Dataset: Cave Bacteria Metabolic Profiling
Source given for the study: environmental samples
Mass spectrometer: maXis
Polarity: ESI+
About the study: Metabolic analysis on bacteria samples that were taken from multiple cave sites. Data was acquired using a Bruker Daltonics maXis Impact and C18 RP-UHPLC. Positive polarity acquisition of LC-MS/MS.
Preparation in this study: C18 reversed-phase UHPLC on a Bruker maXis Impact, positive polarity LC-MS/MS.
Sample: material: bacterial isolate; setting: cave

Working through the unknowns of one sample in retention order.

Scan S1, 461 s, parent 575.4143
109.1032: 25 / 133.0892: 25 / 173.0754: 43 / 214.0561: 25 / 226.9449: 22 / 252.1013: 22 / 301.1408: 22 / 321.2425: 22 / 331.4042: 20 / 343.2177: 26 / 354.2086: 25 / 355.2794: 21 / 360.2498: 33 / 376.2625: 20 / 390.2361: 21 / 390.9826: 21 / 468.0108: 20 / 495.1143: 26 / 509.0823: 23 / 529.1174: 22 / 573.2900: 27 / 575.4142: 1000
Tentative composition C29H60NaO9+. Another ion of the same compound would help confirm this.

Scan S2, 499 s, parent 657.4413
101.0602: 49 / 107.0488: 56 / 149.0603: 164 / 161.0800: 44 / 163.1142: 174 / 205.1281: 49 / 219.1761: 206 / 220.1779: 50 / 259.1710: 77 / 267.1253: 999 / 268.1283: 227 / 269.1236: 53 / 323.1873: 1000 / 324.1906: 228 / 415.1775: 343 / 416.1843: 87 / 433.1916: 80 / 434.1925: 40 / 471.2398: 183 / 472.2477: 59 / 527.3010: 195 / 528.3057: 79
Tentatively CC(C)(C)c1cc(CCC(=O)OCC(CO)(CO)COC(=O)CCc2cc(C(C)(C)C)c(O)c(C(C)(C)C)c2)cc(C(C)(C)C)c1O (C39H60O8, [M+H]+). Class: Benzene and substituted derivatives. Estimated probability 0.64.
Candidates for C39H60O8 [M+H]+, with the chance of each: CC(C)(C)c1cc(CCC(=O)OCC(CO)(CO)COC(=O)CCc2cc(C(C)(C)C)c(O)c(C(C)(C)C)c2)cc(C(C)(C)C)c1O: 64%; CC(C)(C)c1cc(CCC(=O)OCC(C)(COC(=O)CCc2cc(C(C)(C)C)c(O)c(C(C)(C)C)c2)C(O)O)cc(C(C)(C)C)c1O: 7%; none of these: 29%
Fragment ions: 527.3010 C31H43O7+; 471.2398 C27H35O7+; 415.1775 C23H27O7+; 323.1873 C18H27O5+; 269.1236 C10H21O8+; 267.1253 C14H19O5+; 259.1710 C17H23O2+; 219.1761 C15H23O+; 161.0800 C7H13O4+; 149.0603 C9H9O2+; 107.0488 C7H7O+; 101.0602 C5H9O2+

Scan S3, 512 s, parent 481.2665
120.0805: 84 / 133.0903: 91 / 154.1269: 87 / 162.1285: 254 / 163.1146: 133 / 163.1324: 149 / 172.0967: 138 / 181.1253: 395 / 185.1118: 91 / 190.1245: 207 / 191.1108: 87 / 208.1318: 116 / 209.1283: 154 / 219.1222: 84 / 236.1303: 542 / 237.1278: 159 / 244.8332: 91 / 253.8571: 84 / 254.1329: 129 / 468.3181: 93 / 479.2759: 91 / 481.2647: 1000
By mass alone: 163.1324 C8H19O3+. No confident formula. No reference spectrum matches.

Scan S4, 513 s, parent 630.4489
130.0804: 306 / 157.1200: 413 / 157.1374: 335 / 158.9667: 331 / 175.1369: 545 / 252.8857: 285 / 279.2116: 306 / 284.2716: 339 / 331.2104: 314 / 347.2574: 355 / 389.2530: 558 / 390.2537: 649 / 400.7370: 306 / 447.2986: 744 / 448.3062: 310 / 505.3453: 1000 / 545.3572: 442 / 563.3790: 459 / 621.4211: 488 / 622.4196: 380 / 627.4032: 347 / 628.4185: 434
No confident formula. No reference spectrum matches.

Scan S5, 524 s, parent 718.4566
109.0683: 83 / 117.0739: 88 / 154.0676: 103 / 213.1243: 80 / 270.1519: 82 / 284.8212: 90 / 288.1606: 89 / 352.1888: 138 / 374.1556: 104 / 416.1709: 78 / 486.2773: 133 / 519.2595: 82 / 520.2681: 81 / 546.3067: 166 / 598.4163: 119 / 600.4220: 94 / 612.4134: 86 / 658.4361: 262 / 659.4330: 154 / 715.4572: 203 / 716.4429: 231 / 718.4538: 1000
Precursor loses C2H4O2 to 658.4361. No confident formula. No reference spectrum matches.

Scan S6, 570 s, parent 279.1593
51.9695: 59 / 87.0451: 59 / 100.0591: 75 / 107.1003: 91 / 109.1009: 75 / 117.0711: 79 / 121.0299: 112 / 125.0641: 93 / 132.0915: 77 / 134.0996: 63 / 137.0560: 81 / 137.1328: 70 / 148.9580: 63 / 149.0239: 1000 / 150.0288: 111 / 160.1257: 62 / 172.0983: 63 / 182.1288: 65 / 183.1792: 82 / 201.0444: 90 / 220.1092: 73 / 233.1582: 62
Likely formula C16H22O4 ([M+H]+, ion C16H23O4+). Class: Benzene and substituted derivatives. Estimated probability 0.85.
Candidates for C16H22O4 [M+H]+, with the chance of each: Octyl hydrogen phthalate, CCCCCCCCOC(=O)c1ccccc1C(=O)O: 6%; Diisobutyl phthalate, CC(C)COC(=O)c1ccccc1C(=O)OCC(C)C: 4%; Dibutyl phthalate, CCCCOC(=O)c1ccccc1C(=O)OCCCC: 3%; none of these: 87%
Fragment ions: 149.0239 C8H5O3+; 137.1328 C10H17+; 121.0299 C7H5O2+; 117.0711 C9H9+; 109.1009 C8H13+; 87.0451 C4H7O2+

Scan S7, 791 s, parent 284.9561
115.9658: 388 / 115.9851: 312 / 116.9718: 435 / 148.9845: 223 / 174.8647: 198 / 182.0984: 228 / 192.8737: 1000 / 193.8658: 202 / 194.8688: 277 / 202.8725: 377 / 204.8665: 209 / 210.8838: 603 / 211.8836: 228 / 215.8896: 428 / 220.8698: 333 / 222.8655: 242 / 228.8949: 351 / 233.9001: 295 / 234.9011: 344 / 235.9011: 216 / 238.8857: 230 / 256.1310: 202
Precursor loses C4H8 to 228.8949. No confident formula. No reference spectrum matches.

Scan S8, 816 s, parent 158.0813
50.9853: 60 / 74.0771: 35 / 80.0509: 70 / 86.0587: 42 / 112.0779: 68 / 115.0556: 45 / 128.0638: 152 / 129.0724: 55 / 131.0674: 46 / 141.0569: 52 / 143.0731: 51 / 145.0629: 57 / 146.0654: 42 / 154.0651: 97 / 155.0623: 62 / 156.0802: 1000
Tentative composition C7H12NO3+. This scan alone may not settle the call. Some main peaks are unassigned, so the spectrum may be mixed.

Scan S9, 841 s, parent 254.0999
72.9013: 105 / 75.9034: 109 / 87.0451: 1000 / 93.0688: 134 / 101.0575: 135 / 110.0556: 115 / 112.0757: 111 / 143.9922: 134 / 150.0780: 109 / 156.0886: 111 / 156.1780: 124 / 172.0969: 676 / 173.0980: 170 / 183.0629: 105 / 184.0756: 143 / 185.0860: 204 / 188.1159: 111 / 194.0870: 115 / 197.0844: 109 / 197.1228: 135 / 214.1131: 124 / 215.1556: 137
Tentative composition C10H17NNaO5+. Estimated probability 0.57.
Candidates for C10H17NO5 [M+Na]+, with the chance of each: 2-[acetyl(2-acetyloxyethyl)amino]ethyl acetate, CC(=O)OCCN(CCOC(C)=O)C(C)=O: 38%; none of these: 62%
Fragment ions: 183.0629 C7H12NaO4+ (C3H5NO lost); 172.0969 C8H14NO3+ (C2H3NaO2 lost); 150.0780 C5H12NO4+; 112.0757 C6H10NO+; 87.0451 C4H7O2+
